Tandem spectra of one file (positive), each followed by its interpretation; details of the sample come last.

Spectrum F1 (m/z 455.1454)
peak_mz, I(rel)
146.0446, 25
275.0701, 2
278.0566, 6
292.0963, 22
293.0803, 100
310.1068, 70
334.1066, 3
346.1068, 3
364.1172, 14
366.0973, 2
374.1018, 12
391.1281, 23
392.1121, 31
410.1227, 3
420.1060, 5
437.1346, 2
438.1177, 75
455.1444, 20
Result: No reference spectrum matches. Formula candidates: C23H23N2O8+ (100% of fragment height); C15H27N4O10S+ (100% of fragment height). Under C23H23N2O8+: fragments: 438.1177 C23H20NO8+, 420.1060 C23H18NO7+, 392.1121 C22H18NO6+, 391.1281 C22H19N2O5+, 374.1018 C22H16NO5+, 364.1172 C21H18NO5+, 310.1068 C18H16NO4+, 293.0803 C18H13O4+, 292.0963 C18H14NO3+, 146.0446 C5H8NO4+. Mass differences fit NH3 to 438.1177, CH2O2 + H2O to 391.1281. Observed at 5.2 min.

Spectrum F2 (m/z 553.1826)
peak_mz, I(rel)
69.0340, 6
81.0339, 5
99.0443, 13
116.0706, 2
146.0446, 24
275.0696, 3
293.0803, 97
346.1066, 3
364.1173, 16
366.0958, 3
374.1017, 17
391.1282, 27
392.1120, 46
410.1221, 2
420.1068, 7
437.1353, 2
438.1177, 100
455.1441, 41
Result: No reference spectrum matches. Formula candidates: C28H29N2O10+ (100% of fragment height). Mass differences fit C6H10O5 to 391.1282. Small ions: 99.0443 C5H7O2+, 81.0339 C5H5O+, 69.0340 C4H5O+. Observed at 5.2 min.

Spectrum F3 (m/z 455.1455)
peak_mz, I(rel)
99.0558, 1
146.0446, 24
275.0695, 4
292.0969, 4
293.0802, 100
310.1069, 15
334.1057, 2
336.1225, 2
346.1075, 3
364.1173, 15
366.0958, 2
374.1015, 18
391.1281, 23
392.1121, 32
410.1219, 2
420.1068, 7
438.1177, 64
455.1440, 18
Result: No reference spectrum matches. Formula candidates: C23H23N2O8+ (100% of fragment height); C15H27N4O10S+ (100% of fragment height). Under C23H23N2O8+: fragment formulas: 438.1177 C23H20NO8+, 420.1068 C23H18NO7+, 392.1121 C22H18NO6+, 391.1281 C22H19N2O5+, 374.1015 C22H16NO5+, 364.1173 C21H18NO5+, 310.1069 C18H16NO4+, 293.0802 C18H13O4+, 146.0446 C5H8NO4+. Mass differences fit NH3 to 438.1177, CH2O2 + H2O to 391.1281. Observed at 5.2 min.

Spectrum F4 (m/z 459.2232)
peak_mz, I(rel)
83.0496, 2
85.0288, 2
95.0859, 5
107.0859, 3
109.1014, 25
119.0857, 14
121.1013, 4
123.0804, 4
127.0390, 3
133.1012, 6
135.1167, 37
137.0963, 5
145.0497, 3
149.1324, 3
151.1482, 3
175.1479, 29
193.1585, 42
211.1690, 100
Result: [M+H]+ of C22H34O10; a weak lead is CC1=CC(=O)CC(C)(C)C1CCC(C)OC1OC(COC(=O)CC(=O)O)C(O)C(O)C1O or something close to it. Likely class: Fatty Acyls. Confidence 0.70. Observed at 5.2 min.
Fragment ions: 211.1690 C13H23O2+ | 193.1585 C13H21O+ | 175.1479 C13H19+ | 137.0963 C9H13O+ | 135.1167 C10H15+ | 133.1012 C10H13+ | 121.1013 C9H13+ | 119.0857 C9H11+ | 109.1014 C8H13+ | 95.0859 C7H11+
Ranked candidates for C22H34O10 [M+H]+: CC1=CC(=O)CC(C)(C)C1CCC(C)OC1OC(COC(=O)CC(=O)O)C(O)C(O)C1O: 0.70 | other: 0.30

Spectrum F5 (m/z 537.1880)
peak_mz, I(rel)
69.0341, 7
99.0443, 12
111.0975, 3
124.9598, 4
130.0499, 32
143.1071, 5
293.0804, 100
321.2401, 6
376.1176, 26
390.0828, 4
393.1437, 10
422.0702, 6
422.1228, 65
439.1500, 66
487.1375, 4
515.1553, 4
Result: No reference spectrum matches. Formula candidates: C28H29N2O9+ (83% of fragment height). Small ions: 143.1071 C8H15O2+, 130.0499 C5H8NO3+, 99.0443 C5H7O2+, 69.0341 C4H5O+. Observed at 5.2 min.

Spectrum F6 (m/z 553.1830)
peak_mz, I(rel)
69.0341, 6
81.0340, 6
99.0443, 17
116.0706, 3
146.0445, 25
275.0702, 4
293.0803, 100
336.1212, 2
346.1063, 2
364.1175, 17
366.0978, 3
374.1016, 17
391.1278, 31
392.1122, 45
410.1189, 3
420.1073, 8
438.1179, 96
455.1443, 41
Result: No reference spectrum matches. Formula candidates: C28H29N2O10+ (98% of fragment height). Mass differences fit C6H10O5 to 391.1278. Small ions: 99.0443 C5H7O2+, 81.0340 C5H5O+, 69.0341 C4H5O+. Observed at 5.2 min.

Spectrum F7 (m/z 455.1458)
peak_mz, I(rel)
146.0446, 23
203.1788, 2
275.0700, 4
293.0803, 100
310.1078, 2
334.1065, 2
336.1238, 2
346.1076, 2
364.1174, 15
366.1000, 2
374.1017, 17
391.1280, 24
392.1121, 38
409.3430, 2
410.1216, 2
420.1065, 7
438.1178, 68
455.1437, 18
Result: Tentative composition C23H23N2O8+. This ion alone may not settle the call. Confidence 0.50. Observed at 5.2 min.
Fragment ions: 455.1437 C23H23N2O8+ (precursor) | 438.1178 C23H20NO8+ (loss of NH3) | 420.1065 C23H18NO7+ (loss of H2O + NH3) | 392.1121 C22H18NO6+ (loss of CH5NO2) | 391.1280 C22H19N2O5+ (loss of CH2O2 + H2O) | 374.1017 C22H16NO5+ (loss of CH7NO3) | 364.1174 C21H18NO5+ (loss of C2H5NO3) | 293.0803 C18H13O4+ | 275.0700 C18H11O3+ | 146.0446 C5H8NO4+

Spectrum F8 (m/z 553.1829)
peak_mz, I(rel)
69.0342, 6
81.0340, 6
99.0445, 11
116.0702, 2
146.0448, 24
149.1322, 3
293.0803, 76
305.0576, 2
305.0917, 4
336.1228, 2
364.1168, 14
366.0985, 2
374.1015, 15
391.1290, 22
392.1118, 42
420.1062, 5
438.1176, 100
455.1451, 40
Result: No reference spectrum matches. Formula candidates: C28H29N2O10+ (100% of fragment height). Mass differences fit C6H10O5 to 391.1290. Small ions: 99.0445 C5H7O2+, 81.0340 C5H5O+, 69.0342 C4H5O+. Observed at 5.2 min.

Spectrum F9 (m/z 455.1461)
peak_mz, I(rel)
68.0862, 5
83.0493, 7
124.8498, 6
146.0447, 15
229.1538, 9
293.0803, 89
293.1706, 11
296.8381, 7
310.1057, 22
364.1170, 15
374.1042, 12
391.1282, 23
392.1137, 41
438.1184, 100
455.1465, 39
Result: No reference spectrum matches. Formula candidates: C23H23N2O8+ (83% of fragment height); C18H28N2NaO8S+ (88% of fragment height). Under C23H23N2O8+: peaks explained: 438.1184 C23H20NO8+, 392.1137 C22H18NO6+, 391.1282 C22H19N2O5+, 374.1042 C22H16NO5+, 364.1170 C21H18NO5+, 293.0803 C18H13O4+, 146.0447 C5H8NO4+, 83.0493 C5H7O+. Mass differences fit NH3 to 438.1184, CH2O2 + H2O to 391.1282. Observed at 5.2 min.

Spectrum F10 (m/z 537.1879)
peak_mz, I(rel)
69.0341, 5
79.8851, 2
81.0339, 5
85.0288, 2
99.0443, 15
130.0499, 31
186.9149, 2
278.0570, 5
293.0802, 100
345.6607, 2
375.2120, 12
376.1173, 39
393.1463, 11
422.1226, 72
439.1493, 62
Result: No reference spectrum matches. Formula candidates: C28H29N2O9+ (87% of fragment height). Small ions: 130.0499 C5H8NO3+, 99.0443 C5H7O2+, 81.0339 C5H5O+, 69.0341 C4H5O+. Observed at 5.3 min.

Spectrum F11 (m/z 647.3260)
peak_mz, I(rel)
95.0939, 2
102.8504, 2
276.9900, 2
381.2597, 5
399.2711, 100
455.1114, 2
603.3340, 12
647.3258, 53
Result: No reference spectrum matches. No formula scored well. Mass differences fit CO2 to 603.3340. Observed at 5.3 min.

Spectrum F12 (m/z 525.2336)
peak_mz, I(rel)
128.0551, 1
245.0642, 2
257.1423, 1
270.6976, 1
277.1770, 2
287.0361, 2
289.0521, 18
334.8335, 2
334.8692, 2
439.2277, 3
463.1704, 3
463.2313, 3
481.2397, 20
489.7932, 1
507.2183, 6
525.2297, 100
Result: Ion C24H38NaO11+, likely [M+Na]+ of C24H38O11; structure open. Confidence 0.90. Observed at 5.3 min.
Fragment ions: 525.2297 C24H38NaO11+ (precursor) | 507.2183 C24H36NaO10+ (loss of H2O) | 481.2397 C23H38NaO9+ (loss of CO2) | 463.2313 C23H36NaO8+ (loss of CH2O3) | 289.0521 C9H14NaO9+ | 287.0361 C9H12NaO9+ | 277.1770 C15H26NaO3+ | 245.0642 C8H14NaO7+

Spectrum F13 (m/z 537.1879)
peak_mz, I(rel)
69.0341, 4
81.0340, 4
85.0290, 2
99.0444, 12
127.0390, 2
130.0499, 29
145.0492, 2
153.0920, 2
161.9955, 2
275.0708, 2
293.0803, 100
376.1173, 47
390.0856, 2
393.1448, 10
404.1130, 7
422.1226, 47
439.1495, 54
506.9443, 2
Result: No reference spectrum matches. Formula candidates: C28H29N2O9+ (96% of fragment height). Small ions: 130.0499 C5H8NO3+, 99.0444 C5H7O2+. Observed at 5.3 min.

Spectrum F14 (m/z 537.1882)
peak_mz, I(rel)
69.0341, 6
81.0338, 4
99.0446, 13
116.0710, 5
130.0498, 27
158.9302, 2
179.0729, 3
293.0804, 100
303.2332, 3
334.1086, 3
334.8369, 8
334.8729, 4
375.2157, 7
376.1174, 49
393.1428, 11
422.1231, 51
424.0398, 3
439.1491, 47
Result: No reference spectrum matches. Formula candidates: C29H33N2O4S2+ (84% of fragment height); C28H29N2O9+ (77% of fragment height). Small ions: 130.0498 C5H8NO3+, 116.0710 C5H10NO2+, 99.0446 C5H7O2+, 69.0341 C4H5O+. Observed at 5.3 min.

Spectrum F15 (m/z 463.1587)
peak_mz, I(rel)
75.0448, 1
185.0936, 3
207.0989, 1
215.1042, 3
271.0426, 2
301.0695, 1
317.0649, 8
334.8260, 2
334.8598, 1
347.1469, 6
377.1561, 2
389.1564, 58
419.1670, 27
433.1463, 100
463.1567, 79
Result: Ion C21H28NaO10+, likely [M+Na]+ of C21H28O10; structure open. Confidence 0.71. Observed at 5.3 min.
Fragment ions: 463.1567 C21H28NaO10+ (precursor) | 433.1463 C20H26NaO9+ (loss of CH2O) | 419.1670 C20H28NaO8+ (loss of CO2) | 389.1564 C19H26NaO7+ (loss of C2H2O3) | 347.1469 C17H24NaO6+ | 317.0649 C14H14NaO7+

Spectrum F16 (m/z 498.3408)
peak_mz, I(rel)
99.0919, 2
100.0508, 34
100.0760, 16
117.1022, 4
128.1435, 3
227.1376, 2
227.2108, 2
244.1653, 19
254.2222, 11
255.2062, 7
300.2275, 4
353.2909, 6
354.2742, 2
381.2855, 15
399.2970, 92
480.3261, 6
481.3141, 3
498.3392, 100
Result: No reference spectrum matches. No formula scored well. Small ions: 100.0760 C5H10NO+. Observed at 5.3 min.

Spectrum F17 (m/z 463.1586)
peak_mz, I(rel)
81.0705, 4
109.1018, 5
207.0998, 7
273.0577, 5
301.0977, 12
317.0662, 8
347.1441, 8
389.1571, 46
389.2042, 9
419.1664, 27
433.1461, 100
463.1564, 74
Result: Ion C21H28NaO10+, likely [M+Na]+ of C21H28O10; structure open. Confidence 0.70. Observed at 5.4 min.
Fragment ions: 463.1564 C21H28NaO10+ (precursor) | 433.1461 C20H26NaO9+ (loss of CH2O) | 419.1664 C20H28NaO8+ (loss of CO2) | 389.1571 C19H26NaO7+ (loss of C2H2O3) | 273.0577 C9H14NaO8+ | 207.0998 C10H16NaO3+ | 109.1018 C8H13+ | 81.0705 C6H9+

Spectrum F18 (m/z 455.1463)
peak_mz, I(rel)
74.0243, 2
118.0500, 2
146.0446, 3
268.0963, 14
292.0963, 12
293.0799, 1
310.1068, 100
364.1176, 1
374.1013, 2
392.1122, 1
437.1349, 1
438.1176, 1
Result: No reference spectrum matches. Formula candidates: C23H23N2O8+ (100% of fragment height). If right, neutral C23H22N2O8, [M+H]+. Under C23H23N2O8+: peaks explained: 310.1068 C18H16NO4+, 292.0963 C18H14NO3+, 268.0963 C16H14NO3+. Observed at 5.4 min.

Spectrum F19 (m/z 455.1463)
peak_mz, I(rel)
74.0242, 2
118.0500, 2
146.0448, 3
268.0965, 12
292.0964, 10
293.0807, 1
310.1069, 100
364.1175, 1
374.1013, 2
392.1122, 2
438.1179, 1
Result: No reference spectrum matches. Formula candidates: C23H23N2O8+ (100% of fragment height). If right, neutral C23H22N2O8, [M+H]+. Under C23H23N2O8+: fragment formulas: 310.1069 C18H16NO4+, 292.0964 C18H14NO3+, 268.0965 C16H14NO3+. Observed at 5.4 min.

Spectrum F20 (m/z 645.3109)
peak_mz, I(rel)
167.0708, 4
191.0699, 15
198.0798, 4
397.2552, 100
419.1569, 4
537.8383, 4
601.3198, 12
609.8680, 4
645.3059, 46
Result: Tentative composition C31H49O14+. This ion alone may not settle the call. Observed at 5.4 min.

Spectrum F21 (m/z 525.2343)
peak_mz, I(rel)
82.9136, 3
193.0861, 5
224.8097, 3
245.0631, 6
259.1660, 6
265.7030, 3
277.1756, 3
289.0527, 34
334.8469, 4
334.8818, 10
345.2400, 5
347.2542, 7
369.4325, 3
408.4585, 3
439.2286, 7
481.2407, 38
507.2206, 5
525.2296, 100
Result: Ion C24H38NaO11+, likely [M+Na]+ of C24H38O11; structure open. A better scan would help confirm this. Confidence 0.91. Observed at 5.4 min.
Fragment ions: 525.2296 C24H38NaO11+ (precursor) | 507.2206 C24H36NaO10+ (loss of H2O) | 481.2407 C23H38NaO9+ (loss of CO2) | 439.2286 C21H36NaO8+ (loss of C3H2O3) | 347.2542 C20H36NaO3+ | 345.2400 C20H34NaO3+ | 289.0527 C9H14NaO9+ | 259.1660 C15H24NaO2+ | 245.0631 C8H14NaO7+ | 193.0861 C11H13O3+

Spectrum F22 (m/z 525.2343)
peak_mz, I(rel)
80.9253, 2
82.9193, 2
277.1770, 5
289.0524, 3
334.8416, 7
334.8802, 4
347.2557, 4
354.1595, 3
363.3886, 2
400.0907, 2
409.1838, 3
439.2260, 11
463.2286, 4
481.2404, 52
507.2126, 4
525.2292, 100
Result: Ion C24H38NaO11+, likely [M+Na]+ of C24H38O11; structure open. A better scan would help confirm this. Confidence 0.91. Observed at 5.4 min.
Fragment ions: 525.2292 C24H38NaO11+ (precursor) | 481.2404 C23H38NaO9+ (loss of CO2) | 463.2286 C23H36NaO8+ (loss of CH2O3) | 409.1838 C19H30NaO8+ | 347.2557 C20H36NaO3+ | 289.0524 C9H14NaO9+ | 277.1770 C15H26NaO3+

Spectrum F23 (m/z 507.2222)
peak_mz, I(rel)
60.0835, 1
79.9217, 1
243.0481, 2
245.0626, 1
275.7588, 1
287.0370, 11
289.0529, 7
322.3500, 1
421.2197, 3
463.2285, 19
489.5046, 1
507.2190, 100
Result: Ion C24H36NaO10+, likely [M+Na]+ of C24H36O10; structure open. Likely class: Prenol lipids. A better scan would help confirm this. Confidence 0.86. Observed at 5.5 min.
Fragment ions: 507.2190 C24H36NaO10+ (precursor) | 463.2285 C23H36NaO8+ (loss of CO2) | 421.2197 C21H34NaO7+ (loss of C3H2O3) | 289.0529 C9H14NaO9+ | 287.0370 C9H12NaO9+ | 245.0626 C8H14NaO7+ | 243.0481 C8H12NaO7+

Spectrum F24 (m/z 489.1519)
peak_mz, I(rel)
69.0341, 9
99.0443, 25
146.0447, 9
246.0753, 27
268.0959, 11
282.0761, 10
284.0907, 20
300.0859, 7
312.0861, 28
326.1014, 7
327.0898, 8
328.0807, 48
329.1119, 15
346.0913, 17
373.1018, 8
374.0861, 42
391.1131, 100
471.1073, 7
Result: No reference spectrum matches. Formula candidates: C23H25N2O10+ (94% of fragment height). Small ions: 99.0443 C5H7O2+, 69.0341 C4H5O+. Observed at 5.5 min.

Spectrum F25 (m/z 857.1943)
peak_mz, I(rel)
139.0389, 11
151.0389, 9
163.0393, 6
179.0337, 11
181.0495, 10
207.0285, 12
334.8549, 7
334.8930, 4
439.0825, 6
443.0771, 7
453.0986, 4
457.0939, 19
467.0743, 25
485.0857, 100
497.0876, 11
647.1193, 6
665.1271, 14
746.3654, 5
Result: Tentative composition C41H38NaO19+. This ion alone may not settle the call. Confidence 0.57. Observed at 5.5 min.
Fragment ions: 497.0876 C28H17O9+ | 443.0771 C25H15O8+ | 439.0825 C26H15O7+ | 207.0285 C10H7O5+ | 181.0495 C9H9O4+ | 179.0337 C9H7O4+ | 163.0393 C9H7O3+ | 151.0389 C8H7O3+ | 139.0389 C7H7O3+

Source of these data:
Organism or sample type: Hemerocallis
MS platform: Orbitrap Fusion
This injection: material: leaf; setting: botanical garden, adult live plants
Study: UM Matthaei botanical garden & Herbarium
